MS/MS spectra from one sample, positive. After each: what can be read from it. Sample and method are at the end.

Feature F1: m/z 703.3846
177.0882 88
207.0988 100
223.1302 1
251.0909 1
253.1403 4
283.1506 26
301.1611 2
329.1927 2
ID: Candidate ion formulas, none certain: C33H60NaO14+, score 0.23. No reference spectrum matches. Retention 496 s.

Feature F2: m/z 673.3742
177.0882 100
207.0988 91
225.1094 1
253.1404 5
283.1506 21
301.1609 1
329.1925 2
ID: Candidate ion formulas, none certain: C32H58NaO13+, score 0.24. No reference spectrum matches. Retention 512 s.

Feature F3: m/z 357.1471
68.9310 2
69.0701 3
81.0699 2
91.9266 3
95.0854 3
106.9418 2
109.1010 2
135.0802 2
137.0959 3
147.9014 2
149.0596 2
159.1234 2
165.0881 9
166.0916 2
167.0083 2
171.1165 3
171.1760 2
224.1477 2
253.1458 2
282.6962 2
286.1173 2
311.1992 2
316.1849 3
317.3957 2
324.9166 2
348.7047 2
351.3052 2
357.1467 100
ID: By mass alone: 171.1165 C13H15+, 159.1234 C6H15N4O+, 109.1010 C8H13+, 95.0854 C7H11+, 81.0699 C6H9+, 69.0701 C5H9+. Formula: undetermined. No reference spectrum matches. Retention 544 s.

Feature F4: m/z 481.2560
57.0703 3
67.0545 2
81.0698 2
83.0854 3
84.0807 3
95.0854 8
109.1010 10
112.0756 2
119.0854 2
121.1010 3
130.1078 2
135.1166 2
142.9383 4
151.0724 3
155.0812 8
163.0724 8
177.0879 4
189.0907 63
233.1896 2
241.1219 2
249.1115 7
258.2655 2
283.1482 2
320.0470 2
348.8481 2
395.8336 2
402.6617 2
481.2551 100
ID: By mass alone: 109.1010 C8H13+, 95.0854 C7H11+, 83.0854 C6H11+, 57.0703 C4H9+. Formula: undetermined. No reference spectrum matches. Retention 557 s.

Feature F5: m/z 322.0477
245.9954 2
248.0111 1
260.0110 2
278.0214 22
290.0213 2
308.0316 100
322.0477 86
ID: Candidate ion formulas, none certain: C14H13NO6P+, score 0.14; C15H13ClNO5+, score 0.09. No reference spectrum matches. Retention 590 s.

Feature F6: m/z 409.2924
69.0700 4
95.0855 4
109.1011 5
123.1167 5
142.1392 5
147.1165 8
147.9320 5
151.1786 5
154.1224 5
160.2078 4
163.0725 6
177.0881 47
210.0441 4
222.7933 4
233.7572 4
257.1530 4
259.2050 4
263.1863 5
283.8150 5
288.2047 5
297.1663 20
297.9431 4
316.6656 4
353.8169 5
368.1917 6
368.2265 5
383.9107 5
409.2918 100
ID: By mass alone: 147.1165 C11H15+, 123.1167 C9H15+, 109.1011 C8H13+, 95.0855 C7H11+, 69.0700 C5H9+. Formula: undetermined. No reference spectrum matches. Retention 594 s.

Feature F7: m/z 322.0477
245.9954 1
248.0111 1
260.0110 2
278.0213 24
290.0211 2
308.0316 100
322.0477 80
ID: Candidate ion formulas, none certain: C14H13NO6P+, score 0.11; C15H13ClNO5+, score 0.09. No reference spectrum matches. Retention 596 s.

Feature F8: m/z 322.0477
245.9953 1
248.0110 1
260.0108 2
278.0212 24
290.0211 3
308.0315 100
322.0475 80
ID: Candidate ion formulas, none certain: C14H13NO6P+, score 0.13; C15H13ClNO5+, score 0.09. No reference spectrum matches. Retention 609 s.

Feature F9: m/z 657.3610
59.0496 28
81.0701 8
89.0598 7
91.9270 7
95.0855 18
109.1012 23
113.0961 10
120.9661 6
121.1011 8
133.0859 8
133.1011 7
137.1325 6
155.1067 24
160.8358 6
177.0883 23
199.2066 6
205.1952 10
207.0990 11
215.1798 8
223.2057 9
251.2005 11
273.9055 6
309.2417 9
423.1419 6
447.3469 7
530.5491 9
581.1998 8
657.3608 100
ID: Tentative composition C35H54NaO10+. A better scan would help confirm this. Retention 614 s.
Annotated peaks: 657.3608 C35H54NaO10+ precursor; 251.2005 C16H27O2+; 223.2057 C15H27O+; 215.1798 C16H23+; 205.1952 C15H25+; 199.2066 C13H27O+; 155.1067 C9H15O2+; 137.1325 C10H17+; 133.1011 C10H13+; 121.1011 C9H13+; 113.0961 C7H13O+; 109.1012 C8H13+; 95.0855 C7H11+; 81.0701 C6H9+; 59.0496 C3H7O+

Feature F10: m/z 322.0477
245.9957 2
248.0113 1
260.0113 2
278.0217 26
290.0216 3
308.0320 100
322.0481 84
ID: Candidate ion formulas, none certain: C14H13NO6P+, score 0.15; C15H13ClNO5+, score 0.09. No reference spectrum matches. Retention 615 s.

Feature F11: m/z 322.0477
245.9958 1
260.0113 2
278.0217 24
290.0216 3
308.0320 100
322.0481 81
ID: Candidate ion formulas, none certain: C14H13NO6P+, score 0.10. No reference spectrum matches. Retention 621 s.

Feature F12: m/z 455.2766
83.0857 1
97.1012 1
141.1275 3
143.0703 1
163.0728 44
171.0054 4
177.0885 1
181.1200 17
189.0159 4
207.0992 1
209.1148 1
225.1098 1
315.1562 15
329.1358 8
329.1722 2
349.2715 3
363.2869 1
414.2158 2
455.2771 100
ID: Likely formula C26H40O5 ([M+Na]+, ion C26H40NaO5+). Class: Benzene and substituted derivatives. A better scan would help confirm this. Retention 624 s.
Annotated peaks: 455.2771 C26H40NaO5+ precursor; 329.1358 C17H22NaO5+ (C9H18 lost); 315.1562 C17H24NaO4+ (C9H16O lost); 189.0159 C8H6NaO4+; 181.1200 C9H18NaO2+; 163.0728 C8H12NaO2+; 141.1275 C9H17O+

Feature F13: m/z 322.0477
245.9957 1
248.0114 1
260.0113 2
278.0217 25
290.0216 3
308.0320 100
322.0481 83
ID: Candidate ion formulas, none certain: C14H13NO6P+, score 0.14; C15H13ClNO5+, score 0.09. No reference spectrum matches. Retention 628 s.

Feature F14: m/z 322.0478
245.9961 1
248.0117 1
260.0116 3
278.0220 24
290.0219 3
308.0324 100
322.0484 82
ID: Candidate ion formulas, none certain: C14H13NO6P+, score 0.08. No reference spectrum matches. Retention 637 s.

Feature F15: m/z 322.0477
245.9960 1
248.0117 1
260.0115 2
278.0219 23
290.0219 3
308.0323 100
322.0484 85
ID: Candidate ion formulas, none certain: C14H13NO6P+, score 0.10; C15H13ClNO5+, score 0.09. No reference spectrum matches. Retention 643 s.

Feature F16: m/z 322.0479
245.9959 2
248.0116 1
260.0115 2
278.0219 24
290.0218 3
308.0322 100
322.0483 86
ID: Formula: undetermined. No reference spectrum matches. Retention 656 s.

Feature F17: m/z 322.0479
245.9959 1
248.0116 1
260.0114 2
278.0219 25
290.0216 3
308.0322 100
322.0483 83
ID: Formula: undetermined. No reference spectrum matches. Retention 662 s.

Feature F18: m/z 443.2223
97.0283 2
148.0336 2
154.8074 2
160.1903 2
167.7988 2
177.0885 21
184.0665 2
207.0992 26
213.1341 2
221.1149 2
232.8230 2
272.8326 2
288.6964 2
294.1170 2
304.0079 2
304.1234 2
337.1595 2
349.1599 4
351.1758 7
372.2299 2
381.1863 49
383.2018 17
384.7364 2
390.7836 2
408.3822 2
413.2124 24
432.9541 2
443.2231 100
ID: [M+Na]+ of C16H32N6O7; a weak lead is COCOCN(COC)c1nc(N(COC)COC)nc(N(COC)COC)n1 or something close to it. Retention 666 s.
Annotated peaks: 443.2231 C16H32N6NaO7+ precursor; 413.2124 C15H30N6NaO6+ (CH2O lost); 383.2018 C14H28N6NaO5+ (C2H4O2 lost); 337.1595 C12H22N6NaO4+ (C4H10O3 lost); 294.1170 C10H17N5NaO4+ (C6H15NO3 lost); 97.0283 C5H5O2+
Candidates for C16H32N6O7 [M+Na]+, with the chance of each: COCOCN(COC)c1nc(N(COC)COC)nc(N(COC)COC)n1 (0.27); COCN(COC)c1nc(N(COC)COC)nc(N(COC)COCCO)n1 (in silico) (0.12); none of these (0.61)

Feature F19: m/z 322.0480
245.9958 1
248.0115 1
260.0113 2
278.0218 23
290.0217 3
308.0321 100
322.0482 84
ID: Formula: undetermined. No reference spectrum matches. Retention 668 s.

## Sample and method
Organism or sample type: Methylobacter tundripaludum
MS platform: Q-Exactive
Preparation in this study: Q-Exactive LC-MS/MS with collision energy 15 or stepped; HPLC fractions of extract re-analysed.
Sample: treatment: 15N-labelled nitrogen source; genotype: wild type
Study: Methylobacter Natural Product Discovery
